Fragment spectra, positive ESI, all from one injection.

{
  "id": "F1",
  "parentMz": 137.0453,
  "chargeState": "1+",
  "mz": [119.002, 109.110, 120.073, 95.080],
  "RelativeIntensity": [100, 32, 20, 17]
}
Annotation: Best ion formula, uncertain: C5H5N4O+. A better scan would help confirm this. Much of the strong signal is not assigned to this ion. RT = 4.0 min

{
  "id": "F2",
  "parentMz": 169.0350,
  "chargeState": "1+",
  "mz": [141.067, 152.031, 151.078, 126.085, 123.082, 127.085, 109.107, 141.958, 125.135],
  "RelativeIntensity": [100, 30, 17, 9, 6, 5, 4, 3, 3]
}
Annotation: Best ion formula, uncertain: C5H5N4O3+. A better scan would help confirm this. Much of the strong signal is not assigned to this ion. RT = 3.9 min

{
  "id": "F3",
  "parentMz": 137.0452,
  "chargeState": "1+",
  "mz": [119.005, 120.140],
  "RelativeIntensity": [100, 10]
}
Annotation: Best ion formula, uncertain: C4H9O5+. A better scan would help confirm this. Much of the strong signal is not assigned to this ion. RT = 4.0 min

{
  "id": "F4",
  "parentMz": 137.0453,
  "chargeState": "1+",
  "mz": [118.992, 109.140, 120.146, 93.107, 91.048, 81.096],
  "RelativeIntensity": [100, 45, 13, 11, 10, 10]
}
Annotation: Best ion formula, uncertain: C5H5N4O+. A better scan would help confirm this. Much of the strong signal is not assigned to this ion. RT = 4.0 min

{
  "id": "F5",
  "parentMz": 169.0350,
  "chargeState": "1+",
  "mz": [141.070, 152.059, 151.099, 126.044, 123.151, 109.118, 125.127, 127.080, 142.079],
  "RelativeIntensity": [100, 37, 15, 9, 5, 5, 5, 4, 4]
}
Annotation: Ion formula C5H5N4O3+; adduct and structure open. A better scan would help confirm this. Much of the strong signal is not assigned to this ion. RT = 3.9 min

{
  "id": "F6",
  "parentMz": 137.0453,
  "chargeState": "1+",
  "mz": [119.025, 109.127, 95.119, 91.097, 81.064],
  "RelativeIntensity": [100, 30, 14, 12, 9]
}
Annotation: Best ion formula, uncertain: C5H5N4O+. A better scan would help confirm this. Much of the strong signal is not assigned to this ion. RT = 3.9 min

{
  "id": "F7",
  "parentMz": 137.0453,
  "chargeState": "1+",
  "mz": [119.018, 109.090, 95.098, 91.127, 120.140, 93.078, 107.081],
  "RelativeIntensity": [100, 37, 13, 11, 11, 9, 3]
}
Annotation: Best ion formula, uncertain: C4H9O5+. A better scan would help confirm this. Much of the strong signal is not assigned to this ion. RT = 3.9 min

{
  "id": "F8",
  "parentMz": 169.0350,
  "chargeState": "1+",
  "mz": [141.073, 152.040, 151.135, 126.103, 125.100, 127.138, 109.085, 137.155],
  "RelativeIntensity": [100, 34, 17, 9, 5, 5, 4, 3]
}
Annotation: Best ion formula, uncertain: C5H5N4O3+. A better scan would help confirm this. Much of the strong signal is not assigned to this ion. RT = 3.9 min

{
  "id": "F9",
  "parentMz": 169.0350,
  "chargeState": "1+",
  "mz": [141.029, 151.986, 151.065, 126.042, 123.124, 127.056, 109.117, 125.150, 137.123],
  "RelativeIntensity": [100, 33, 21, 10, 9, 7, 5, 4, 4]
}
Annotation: Ion formula C5H5N4O3+; adduct and structure open. A better scan would help confirm this. RT = 3.9 min

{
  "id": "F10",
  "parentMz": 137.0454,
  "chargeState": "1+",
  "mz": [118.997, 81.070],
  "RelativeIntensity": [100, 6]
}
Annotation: Best ion formula, uncertain: C5H5N4O+. A better scan would help confirm this. Much of the strong signal is not assigned to this ion. RT = 3.8 min

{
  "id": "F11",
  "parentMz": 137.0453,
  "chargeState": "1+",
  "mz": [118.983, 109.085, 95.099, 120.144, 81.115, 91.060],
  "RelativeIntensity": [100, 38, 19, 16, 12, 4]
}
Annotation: Best ion formula, uncertain: C4H9O5+. A better scan would help confirm this. Much of the strong signal is not assigned to this ion. RT = 3.9 min

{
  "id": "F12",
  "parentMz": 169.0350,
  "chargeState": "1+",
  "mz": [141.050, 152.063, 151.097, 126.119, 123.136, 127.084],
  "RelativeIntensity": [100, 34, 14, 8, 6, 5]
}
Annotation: Best ion formula, uncertain: C5H5N4O3+. A better scan would help confirm this. Much of the strong signal is not assigned to this ion. RT = 3.8 min

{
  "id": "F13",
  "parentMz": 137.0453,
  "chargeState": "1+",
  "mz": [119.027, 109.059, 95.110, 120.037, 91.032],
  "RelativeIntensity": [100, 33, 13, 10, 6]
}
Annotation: Best ion formula, uncertain: C5H5N4O+. A better scan would help confirm this. Much of the strong signal is not assigned to this ion. RT = 3.9 min

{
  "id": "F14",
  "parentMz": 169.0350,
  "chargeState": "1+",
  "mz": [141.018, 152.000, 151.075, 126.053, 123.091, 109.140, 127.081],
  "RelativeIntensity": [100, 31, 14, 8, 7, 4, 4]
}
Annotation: [M+H]+ of C5H4N4O3, probably Uric acid, O=c1[nH]c(=O)c2[nH]c(O)nc2[nH]1. A better scan would help confirm this. (p = 0.78). RT = 3.9 min.
Possible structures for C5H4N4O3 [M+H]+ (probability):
  Uric acid, O=c1[nH]c(=O)c2[nH]c(O)nc2[nH]1 78%
  not listed 22%

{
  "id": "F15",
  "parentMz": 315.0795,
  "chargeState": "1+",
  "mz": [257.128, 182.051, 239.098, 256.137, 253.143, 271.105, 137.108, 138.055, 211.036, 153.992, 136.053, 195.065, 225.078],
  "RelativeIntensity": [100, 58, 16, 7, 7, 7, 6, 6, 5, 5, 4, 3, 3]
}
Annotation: Ion formula C10H16N2NaO8+; adduct and structure open. A better scan would help confirm this. Much of the strong signal is not assigned to this ion. RT = 3.8 min

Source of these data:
Mass spectrometer: LTQ Orbitrap Velos (Thermo Scientific)
Preparation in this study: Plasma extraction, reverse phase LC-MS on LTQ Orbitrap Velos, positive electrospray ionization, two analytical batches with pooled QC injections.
Run type: pooled QC
Study: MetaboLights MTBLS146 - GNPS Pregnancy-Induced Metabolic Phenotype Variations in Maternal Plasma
